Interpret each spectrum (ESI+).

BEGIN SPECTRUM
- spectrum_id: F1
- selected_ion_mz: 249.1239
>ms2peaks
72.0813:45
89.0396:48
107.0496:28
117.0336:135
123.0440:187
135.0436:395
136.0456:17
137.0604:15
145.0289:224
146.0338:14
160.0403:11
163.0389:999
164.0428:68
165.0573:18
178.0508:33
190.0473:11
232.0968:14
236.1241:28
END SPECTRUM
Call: Ion formula probably C13H17N2O3+. Another ion of the same compound would help confirm this. Confidence 0.56. Retention time: 0.5 min.
Annotated peaks: 72.0813 C4H10N+ (loss of C9H7NO3); 117.0336 C8H5O+ (loss of C5H12N2O2); 123.0440 C7H7O2+ (loss of C6H10N2O); 135.0436 C8H7O2+ (loss of C5H10N2O); 145.0289 C9H5O2+ (loss of C4H12N2O); 163.0389 C9H7O3+ (loss of C4H10N2)

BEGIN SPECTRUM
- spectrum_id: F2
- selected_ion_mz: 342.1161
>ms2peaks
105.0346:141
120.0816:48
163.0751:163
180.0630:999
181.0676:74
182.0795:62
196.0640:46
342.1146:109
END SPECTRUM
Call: Ion formula probably C13H21NNaO8+. Confidence 0.66. Retention time: 0.6 min.
Annotated peaks: 120.0816 C8H10N+; 163.0751 C10H11O2+ (loss of C3H10NNaO6); 180.0630 C7H11NNaO3+ (loss of C6H10O5); 182.0795 C7H13NNaO3+ (loss of C6H8O5); 342.1146 C13H21NNaO8+ precursor

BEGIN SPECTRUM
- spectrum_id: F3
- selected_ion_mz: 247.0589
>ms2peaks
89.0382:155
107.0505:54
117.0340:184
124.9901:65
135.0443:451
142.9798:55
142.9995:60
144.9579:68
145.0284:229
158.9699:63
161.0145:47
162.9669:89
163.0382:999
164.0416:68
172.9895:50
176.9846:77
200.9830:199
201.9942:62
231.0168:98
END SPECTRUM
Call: Ion formula probably C11H12NaO5+. Another ion of the same compound would help confirm this. Confidence 0.76. Retention time: 2.3 min.
Annotated peaks: 89.0382 C7H5+ (loss of C4H7NaO5); 117.0340 C8H5O+ (loss of C3H7NaO4); 135.0443 C8H7O2+ (loss of C3H5NaO3); 145.0284 C9H5O2+ (loss of C2H7NaO3); 163.0382 C9H7O3+ (loss of C2H5NaO2)

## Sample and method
Source given for the study: food metagenome
Instrument: maXis
Sample: method: C18 RP-UHPLC, Bruker maXis Impact Q-TOF, positive mode LC-MS/MS; material: food and beverage; extract: ethanol
Title: Global Foodomics dataset 3500
Accession: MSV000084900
